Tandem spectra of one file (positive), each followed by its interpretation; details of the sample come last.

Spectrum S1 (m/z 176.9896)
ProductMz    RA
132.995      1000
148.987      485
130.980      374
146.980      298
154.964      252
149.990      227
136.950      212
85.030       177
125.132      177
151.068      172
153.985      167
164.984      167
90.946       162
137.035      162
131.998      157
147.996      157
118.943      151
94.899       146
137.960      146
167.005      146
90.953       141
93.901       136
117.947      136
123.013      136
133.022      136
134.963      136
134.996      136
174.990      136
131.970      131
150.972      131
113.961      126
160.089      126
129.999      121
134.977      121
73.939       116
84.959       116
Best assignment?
Precursor loses C2H2O to 134.977. RT = 33 s

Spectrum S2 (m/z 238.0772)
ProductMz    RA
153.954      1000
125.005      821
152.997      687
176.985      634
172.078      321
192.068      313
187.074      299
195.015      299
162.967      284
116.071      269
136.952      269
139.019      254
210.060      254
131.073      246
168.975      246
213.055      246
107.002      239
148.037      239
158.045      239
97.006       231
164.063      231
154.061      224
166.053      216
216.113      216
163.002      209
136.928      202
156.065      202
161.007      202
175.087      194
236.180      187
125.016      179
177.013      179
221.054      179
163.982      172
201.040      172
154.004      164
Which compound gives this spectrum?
Precursor loses CH2O2 to 192.068. Low-mass fragments fit 116.071 C5H10NO2+. RT = 116 s

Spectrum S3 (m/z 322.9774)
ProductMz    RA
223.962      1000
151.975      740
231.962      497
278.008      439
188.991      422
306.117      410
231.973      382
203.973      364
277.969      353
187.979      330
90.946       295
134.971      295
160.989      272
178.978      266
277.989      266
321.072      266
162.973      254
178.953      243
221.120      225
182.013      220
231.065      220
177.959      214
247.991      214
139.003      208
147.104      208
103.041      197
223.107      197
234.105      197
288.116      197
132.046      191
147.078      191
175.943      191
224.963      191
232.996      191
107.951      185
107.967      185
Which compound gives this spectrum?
Not annotated. RT = 63 s

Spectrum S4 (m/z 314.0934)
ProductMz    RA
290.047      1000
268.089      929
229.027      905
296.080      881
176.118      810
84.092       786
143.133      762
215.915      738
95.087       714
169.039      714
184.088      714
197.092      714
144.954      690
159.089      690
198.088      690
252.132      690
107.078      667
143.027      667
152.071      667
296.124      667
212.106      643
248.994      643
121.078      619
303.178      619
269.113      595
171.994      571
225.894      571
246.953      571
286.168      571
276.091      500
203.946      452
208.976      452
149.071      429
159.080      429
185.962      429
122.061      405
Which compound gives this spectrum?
Precursor loses H2O to 296.080. Low-mass fragments fit 95.087 C7H11+. RT = 117 s

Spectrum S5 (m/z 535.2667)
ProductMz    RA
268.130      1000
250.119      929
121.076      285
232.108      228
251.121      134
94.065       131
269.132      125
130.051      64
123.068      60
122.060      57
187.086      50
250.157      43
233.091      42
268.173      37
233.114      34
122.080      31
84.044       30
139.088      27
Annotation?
Ranked ion formulas (unconfirmed): C32H36N2NaO4+, score 0.14. RT = 108 s

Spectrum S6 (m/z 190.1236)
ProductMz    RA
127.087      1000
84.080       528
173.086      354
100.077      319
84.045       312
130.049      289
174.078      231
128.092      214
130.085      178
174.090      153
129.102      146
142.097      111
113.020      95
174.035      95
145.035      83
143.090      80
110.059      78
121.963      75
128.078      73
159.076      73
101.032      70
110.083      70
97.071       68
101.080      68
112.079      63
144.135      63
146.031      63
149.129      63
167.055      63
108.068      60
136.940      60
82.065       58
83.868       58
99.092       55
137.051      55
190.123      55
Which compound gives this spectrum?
Low-mass fragments fit 84.080 C5H10N+, 84.045 C4H6NO+. Often a marker: 84.080 (lysine or pipecolate immonium), 84.045 (glutamate or glutamine fragment); isomers are possible. RT = 54 s

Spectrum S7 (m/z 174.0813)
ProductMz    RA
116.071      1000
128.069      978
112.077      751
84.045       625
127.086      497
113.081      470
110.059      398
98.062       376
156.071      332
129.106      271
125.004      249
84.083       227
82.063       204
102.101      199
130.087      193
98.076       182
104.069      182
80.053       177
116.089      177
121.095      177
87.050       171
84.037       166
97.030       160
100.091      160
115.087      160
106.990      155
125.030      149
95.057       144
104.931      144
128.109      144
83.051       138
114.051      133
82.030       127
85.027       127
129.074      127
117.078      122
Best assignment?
Precursor loses H2O to 156.071. Low-mass fragments fit 115.087 C5H11N2O+, 102.101 C4H12N3+, 84.083 C5H10N+. Often a marker: 84.083 (lysine or pipecolate immonium); isomers are possible. RT = 52 s

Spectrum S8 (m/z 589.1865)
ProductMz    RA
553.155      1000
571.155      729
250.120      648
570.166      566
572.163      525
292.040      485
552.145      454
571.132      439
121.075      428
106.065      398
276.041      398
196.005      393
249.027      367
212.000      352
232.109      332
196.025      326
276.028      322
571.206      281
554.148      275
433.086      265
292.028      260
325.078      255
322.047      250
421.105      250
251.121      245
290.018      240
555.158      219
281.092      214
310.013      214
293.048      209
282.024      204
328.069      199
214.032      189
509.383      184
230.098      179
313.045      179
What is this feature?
Precursor loses H2O + NH3 to 554.148. RT = 111 s
